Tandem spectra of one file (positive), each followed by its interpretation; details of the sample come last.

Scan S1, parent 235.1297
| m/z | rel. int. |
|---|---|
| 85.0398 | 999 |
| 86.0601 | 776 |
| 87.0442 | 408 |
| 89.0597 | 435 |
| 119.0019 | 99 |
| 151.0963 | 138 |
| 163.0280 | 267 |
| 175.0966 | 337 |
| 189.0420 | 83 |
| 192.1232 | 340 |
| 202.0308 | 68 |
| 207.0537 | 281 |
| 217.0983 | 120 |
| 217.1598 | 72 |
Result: Tentative composition C9H19N2O5+. A better scan would help confirm this. (p = 0.69). Retention 0.5 min.
Assigned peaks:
  192.1232 = C8H18NO4+ loss of HNCO
  175.0966 = C8H15O4+ loss of CH4N2O
  151.0963 = C6H15O4+ loss of C3H4N2O
  89.0597 = C4H9O2+
  87.0442 = C4H7O2+
  86.0601 = C4H8NO+
  85.0398 = C3H5N2O+

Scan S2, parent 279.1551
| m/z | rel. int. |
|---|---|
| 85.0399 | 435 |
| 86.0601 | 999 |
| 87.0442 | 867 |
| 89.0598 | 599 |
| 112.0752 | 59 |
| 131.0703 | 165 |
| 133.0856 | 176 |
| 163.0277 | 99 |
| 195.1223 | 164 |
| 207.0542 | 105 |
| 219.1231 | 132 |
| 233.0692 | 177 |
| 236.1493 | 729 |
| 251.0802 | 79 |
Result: Tentative composition C11H23N2O6+. Another ion of the same compound would help confirm this. (p = 0.77). Retention 0.6 min.
Assigned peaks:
  236.1493 = C10H22NO5+ loss of HNCO
  219.1231 = C10H19O5+ loss of CH4N2O
  195.1223 = C8H19O5+ loss of C3H4N2O
  133.0856 = C6H13O3+
  131.0703 = C6H11O3+
  112.0752 = C6H10NO+
  89.0598 = C4H9O2+
  87.0442 = C4H7O2+
  86.0601 = C4H8NO+
  85.0399 = C3H5N2O+

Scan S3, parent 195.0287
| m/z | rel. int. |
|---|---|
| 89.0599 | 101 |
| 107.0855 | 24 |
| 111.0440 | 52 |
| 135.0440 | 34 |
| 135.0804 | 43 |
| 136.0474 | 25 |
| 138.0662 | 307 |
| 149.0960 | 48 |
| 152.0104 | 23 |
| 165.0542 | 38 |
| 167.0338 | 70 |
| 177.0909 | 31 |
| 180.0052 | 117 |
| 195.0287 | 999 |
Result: Tentative composition C9H7O5+. Retention 0.8 min.

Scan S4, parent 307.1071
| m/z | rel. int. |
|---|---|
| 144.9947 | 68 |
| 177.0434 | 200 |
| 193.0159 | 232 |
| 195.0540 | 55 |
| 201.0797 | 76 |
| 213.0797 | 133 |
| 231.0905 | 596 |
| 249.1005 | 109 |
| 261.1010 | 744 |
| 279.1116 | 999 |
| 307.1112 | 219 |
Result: Probably not a sample metabolite as such: calcium adduct ion, CaC14H21NO4+. (p = 0.72). Retention 1.0 min.

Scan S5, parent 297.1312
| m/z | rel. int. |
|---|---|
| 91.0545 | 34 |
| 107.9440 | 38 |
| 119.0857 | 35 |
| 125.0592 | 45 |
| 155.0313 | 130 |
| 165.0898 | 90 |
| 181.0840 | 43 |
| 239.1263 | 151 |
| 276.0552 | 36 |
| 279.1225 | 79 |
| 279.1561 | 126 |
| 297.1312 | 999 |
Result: C13H22NaO6+; most likely C13H22O6 as [M+Na]+. No structure assigned. (p = 0.85). Retention 2.2 min.
Assigned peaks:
  297.1312 = precursor
  239.1263 = C11H20NaO4+ loss of C2H2O2
  181.0840 = C8H14NaO3+
  155.0313 = C5H8NaO4+
  125.0592 = C7H9O2+
  119.0857 = C9H11+
  91.0545 = C7H7+

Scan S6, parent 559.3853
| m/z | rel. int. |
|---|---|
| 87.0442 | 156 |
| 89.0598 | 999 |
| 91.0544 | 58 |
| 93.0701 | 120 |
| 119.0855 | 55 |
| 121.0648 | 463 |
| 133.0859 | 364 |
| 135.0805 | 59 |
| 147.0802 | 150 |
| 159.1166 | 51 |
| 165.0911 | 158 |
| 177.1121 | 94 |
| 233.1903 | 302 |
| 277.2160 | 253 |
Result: Tentatively Anapoe-X-114, CC(C)(C)CC(C)(C)c1ccc(OCCOCCOCCOCCOCCOCCOCCOCCO)cc1 (C30H54O9, [M+H]+). Class: Benzene and substituted derivatives. (p = 0.68). Retention 6.0 min.
Assigned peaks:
  277.2160 = C18H29O2+
  233.1903 = C16H25O+
  177.1121 = C8H17O4+
  165.0911 = C10H13O2+
  159.1166 = C12H15+
  147.0802 = C10H11O+
  135.0805 = C9H11O+
  133.0859 = C6H13O3+
  121.0648 = C8H9O+
  119.0855 = C9H11+
  93.0701 = C7H9+
  91.0544 = C7H7+
  89.0598 = C4H9O2+
  87.0442 = C4H7O2+
Chance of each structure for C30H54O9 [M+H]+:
  Anapoe-X-114, CC(C)(C)CC(C)(C)c1ccc(OCCOCCOCCOCCOCCOCCOCCOCCO)cc1, p=68%
  something else, p=32%

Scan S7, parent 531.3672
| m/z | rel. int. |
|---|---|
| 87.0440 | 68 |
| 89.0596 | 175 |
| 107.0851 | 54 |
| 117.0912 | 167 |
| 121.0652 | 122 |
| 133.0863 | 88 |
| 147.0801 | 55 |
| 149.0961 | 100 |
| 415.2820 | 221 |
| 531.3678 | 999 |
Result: Small ions: 149.0961 C10H13O+, 133.0863 C6H13O3+, 121.0652 C8H9O+, 117.0912 C6H13O2+, 107.0851 C8H11+, 89.0596 C4H9O2+, 87.0440 C4H7O2+. Commonly read as 133.0863 (polyethylene glycol unit), 89.0596 (polyethylene glycol unit), though other structures fit. Retention 6.4 min.

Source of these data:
Organism listed for the study: Homo sapiens
Instrument: Q Exactive
Preparation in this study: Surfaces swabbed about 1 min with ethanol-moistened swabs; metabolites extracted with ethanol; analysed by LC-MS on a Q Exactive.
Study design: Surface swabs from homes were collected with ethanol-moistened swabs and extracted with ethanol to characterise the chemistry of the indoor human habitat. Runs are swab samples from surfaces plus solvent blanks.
Setting: house
Extract: ethanol
Material: surface swab
Project: Homechem LCMS data
Keywords: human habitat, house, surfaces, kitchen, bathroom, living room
